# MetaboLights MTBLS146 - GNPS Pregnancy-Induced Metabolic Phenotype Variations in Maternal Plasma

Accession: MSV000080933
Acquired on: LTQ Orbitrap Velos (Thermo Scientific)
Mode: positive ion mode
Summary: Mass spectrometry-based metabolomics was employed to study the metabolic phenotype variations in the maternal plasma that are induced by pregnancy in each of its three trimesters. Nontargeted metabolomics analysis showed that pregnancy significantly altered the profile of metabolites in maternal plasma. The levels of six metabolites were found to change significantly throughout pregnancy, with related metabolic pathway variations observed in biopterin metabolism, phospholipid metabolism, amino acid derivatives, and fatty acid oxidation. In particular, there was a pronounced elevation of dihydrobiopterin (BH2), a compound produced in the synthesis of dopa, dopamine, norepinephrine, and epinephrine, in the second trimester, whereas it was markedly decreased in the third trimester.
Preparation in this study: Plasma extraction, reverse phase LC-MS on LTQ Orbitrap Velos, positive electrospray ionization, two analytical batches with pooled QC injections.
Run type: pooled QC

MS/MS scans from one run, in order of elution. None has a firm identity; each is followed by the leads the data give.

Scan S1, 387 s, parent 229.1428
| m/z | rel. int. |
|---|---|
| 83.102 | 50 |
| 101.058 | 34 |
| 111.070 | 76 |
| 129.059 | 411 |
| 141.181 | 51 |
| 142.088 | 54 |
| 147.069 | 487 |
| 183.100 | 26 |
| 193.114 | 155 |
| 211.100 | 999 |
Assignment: Ion formula probably C12H21O4+. A better scan would help confirm this. Some main peaks are unassigned, so the spectrum may be mixed.

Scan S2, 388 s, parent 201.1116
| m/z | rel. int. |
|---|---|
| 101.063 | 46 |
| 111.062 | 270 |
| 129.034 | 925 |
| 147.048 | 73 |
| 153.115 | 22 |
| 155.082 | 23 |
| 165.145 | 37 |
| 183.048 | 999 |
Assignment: Ion formula probably C10H17O4+. A better scan would help confirm this. Some main peaks are unassigned, so the spectrum may be mixed.

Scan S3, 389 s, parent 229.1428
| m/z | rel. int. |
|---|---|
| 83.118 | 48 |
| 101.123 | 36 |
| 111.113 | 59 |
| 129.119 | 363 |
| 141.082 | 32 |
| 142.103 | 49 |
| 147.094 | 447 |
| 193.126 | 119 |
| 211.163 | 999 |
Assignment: Ion formula probably C12H21O4+. A better scan would help confirm this. Some main peaks are unassigned, so the spectrum may be mixed.

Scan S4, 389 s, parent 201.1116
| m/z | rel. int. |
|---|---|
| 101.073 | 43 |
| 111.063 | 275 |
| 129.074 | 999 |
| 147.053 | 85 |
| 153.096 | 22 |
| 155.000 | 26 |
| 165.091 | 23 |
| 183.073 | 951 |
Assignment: Ion formula probably C10H17O4+. A better scan would help confirm this. Some main peaks are unassigned, so the spectrum may be mixed.

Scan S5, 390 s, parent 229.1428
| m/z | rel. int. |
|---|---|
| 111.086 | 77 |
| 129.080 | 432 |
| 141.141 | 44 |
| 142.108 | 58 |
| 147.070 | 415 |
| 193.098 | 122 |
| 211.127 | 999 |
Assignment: Ion formula probably C12H21O4+. A better scan would help confirm this. Some main peaks are unassigned, so the spectrum may be mixed.

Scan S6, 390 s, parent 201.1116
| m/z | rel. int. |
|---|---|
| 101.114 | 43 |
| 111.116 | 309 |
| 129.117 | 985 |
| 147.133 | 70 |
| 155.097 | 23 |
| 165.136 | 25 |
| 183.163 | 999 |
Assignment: Ion formula probably C10H17O4+. A better scan would help confirm this. Some main peaks are unassigned, so the spectrum may be mixed.

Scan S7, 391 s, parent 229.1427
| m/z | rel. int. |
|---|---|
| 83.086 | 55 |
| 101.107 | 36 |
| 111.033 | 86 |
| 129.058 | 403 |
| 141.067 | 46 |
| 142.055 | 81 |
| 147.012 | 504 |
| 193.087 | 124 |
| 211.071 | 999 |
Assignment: Ion formula probably C12H21O4+. A better scan would help confirm this. Some main peaks are unassigned, so the spectrum may be mixed.

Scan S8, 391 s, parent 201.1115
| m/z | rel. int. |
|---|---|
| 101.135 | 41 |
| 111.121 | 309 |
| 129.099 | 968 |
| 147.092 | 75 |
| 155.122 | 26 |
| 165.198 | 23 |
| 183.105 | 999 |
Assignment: Ion formula probably C10H17O4+. A better scan would help confirm this. Some main peaks are unassigned, so the spectrum may be mixed.

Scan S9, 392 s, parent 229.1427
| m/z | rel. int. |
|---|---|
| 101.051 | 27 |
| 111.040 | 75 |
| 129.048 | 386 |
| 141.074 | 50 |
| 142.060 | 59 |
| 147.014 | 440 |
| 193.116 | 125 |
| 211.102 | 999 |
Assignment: Ion formula probably C12H21O4+. A better scan would help confirm this. Some main peaks are unassigned, so the spectrum may be mixed.

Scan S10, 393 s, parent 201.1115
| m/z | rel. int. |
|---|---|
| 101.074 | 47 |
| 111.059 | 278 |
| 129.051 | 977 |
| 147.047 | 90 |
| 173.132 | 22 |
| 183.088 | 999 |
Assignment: Ion formula probably C10H17O4+. A better scan would help confirm this. Some main peaks are unassigned, so the spectrum may be mixed.

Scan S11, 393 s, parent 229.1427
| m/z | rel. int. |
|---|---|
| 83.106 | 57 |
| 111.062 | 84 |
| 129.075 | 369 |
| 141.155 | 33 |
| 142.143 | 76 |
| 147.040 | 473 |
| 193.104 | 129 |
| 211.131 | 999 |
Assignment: Ion formula probably C12H21O4+. A better scan would help confirm this.

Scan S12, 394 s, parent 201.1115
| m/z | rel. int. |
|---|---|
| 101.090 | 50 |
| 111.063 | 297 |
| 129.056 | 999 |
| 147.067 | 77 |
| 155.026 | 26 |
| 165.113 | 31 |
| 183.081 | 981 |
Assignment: Ion formula probably C10H17O4+. A better scan would help confirm this. Some main peaks are unassigned, so the spectrum may be mixed.

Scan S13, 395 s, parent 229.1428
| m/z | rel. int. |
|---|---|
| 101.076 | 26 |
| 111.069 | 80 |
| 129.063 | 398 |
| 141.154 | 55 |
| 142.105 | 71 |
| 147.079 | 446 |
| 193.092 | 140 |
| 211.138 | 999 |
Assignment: Likely formula C12H20O4 ([M+H]+, ion C12H21O4+). Some main peaks are unassigned, so the spectrum may be mixed.

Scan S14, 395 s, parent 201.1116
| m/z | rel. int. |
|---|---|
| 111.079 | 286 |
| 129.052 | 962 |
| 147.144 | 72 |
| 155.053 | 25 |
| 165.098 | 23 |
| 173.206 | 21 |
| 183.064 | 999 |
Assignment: Ion formula probably C10H17O4+. A better scan would help confirm this. Some main peaks are unassigned, so the spectrum may be mixed.

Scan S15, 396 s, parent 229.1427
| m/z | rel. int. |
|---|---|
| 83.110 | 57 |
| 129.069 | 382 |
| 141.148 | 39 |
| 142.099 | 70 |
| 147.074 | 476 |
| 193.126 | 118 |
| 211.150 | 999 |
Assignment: Ion formula probably C12H21O4+. A better scan would help confirm this. Some main peaks are unassigned, so the spectrum may be mixed.

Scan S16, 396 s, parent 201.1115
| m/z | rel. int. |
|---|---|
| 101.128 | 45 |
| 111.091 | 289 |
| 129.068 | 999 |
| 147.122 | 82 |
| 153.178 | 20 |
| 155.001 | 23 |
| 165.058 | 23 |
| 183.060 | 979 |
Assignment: Ion formula probably C10H17O4+. A better scan would help confirm this. Some main peaks are unassigned, so the spectrum may be mixed.

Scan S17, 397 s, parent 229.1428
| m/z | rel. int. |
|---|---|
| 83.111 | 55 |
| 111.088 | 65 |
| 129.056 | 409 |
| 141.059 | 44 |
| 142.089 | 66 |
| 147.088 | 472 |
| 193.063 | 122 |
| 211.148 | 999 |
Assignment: Ion formula probably C12H21O4+. A better scan would help confirm this. Some main peaks are unassigned, so the spectrum may be mixed.

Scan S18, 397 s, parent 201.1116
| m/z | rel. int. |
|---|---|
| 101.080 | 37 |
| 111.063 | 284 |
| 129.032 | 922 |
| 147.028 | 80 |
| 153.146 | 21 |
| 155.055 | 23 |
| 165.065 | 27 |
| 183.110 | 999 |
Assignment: Ion formula probably C10H17O4+. A better scan would help confirm this. Some main peaks are unassigned, so the spectrum may be mixed.

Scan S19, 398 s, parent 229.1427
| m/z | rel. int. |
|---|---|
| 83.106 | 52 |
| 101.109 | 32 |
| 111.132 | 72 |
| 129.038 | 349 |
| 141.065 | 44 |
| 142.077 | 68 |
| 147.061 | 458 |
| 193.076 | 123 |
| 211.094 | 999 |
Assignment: Ion formula probably C12H21O4+. A better scan would help confirm this. Some main peaks are unassigned, so the spectrum may be mixed.

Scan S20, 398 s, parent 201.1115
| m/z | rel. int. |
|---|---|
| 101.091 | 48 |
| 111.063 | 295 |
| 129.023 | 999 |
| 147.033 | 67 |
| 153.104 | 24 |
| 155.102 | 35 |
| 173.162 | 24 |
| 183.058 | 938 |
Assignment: Ion formula probably C10H17O4+. A better scan would help confirm this. Some main peaks are unassigned, so the spectrum may be mixed.

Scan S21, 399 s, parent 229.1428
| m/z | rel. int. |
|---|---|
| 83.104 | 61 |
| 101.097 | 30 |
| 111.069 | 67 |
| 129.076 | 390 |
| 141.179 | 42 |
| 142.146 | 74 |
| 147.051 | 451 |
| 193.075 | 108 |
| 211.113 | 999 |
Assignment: Ion formula C12H21O4+; adduct and structure open. A better scan would help confirm this. Some main peaks are unassigned, so the spectrum may be mixed.

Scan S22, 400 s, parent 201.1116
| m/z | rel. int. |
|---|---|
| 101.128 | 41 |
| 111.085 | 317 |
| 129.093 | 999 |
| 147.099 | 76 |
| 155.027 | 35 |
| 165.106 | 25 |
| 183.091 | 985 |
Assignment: Ion formula probably C10H17O4+. A better scan would help confirm this. Some main peaks are unassigned, so the spectrum may be mixed.

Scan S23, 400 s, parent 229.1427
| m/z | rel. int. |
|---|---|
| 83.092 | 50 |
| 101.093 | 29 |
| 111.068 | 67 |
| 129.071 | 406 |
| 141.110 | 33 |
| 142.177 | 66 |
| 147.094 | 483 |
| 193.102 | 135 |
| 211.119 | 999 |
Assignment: Ion formula C12H21O4+; adduct and structure open. A better scan would help confirm this. Some main peaks are unassigned, so the spectrum may be mixed.

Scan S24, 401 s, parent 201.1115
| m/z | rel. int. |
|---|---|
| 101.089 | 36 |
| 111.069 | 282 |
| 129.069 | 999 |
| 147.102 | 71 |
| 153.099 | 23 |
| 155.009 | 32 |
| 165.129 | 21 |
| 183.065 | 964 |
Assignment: Ion formula probably C10H17O4+. A better scan would help confirm this. Some main peaks are unassigned, so the spectrum may be mixed.

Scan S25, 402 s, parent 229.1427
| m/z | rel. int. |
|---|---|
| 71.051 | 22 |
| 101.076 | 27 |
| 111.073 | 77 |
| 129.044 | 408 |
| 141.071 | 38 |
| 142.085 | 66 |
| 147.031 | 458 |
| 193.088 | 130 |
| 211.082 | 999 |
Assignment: Ion formula probably C12H21O4+. A better scan would help confirm this. Some main peaks are unassigned, so the spectrum may be mixed.

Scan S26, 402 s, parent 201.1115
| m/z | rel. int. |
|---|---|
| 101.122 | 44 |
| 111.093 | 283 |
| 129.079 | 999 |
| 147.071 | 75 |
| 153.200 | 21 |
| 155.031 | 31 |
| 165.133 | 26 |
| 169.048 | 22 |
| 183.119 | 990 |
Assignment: Ion formula probably C10H17O4+. A better scan would help confirm this. Some main peaks are unassigned, so the spectrum may be mixed.

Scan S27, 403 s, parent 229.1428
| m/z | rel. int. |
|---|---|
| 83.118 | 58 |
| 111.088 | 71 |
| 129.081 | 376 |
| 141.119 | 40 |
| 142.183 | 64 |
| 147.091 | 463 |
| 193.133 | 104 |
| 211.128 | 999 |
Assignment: Ion formula probably C12H21O4+. A better scan would help confirm this. Some main peaks are unassigned, so the spectrum may be mixed.

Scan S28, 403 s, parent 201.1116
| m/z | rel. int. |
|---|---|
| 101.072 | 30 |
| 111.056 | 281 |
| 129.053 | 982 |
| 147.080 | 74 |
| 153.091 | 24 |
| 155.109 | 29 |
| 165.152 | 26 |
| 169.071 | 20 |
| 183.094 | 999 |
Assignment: Ion formula probably C10H17O4+. A better scan would help confirm this. Some main peaks are unassigned, so the spectrum may be mixed.

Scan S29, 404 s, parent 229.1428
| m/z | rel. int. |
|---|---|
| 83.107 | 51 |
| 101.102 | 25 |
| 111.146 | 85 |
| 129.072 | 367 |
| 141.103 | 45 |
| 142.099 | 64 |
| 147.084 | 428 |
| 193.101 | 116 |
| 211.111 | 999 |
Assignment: Ion formula probably C12H21O4+. A better scan would help confirm this. Some main peaks are unassigned, so the spectrum may be mixed.

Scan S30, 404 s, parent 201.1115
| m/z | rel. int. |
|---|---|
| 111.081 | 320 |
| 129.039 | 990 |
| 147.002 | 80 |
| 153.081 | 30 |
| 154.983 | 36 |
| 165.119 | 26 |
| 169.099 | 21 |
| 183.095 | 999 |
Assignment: Ion formula probably C10H17O4+. A better scan would help confirm this. Some main peaks are unassigned, so the spectrum may be mixed.
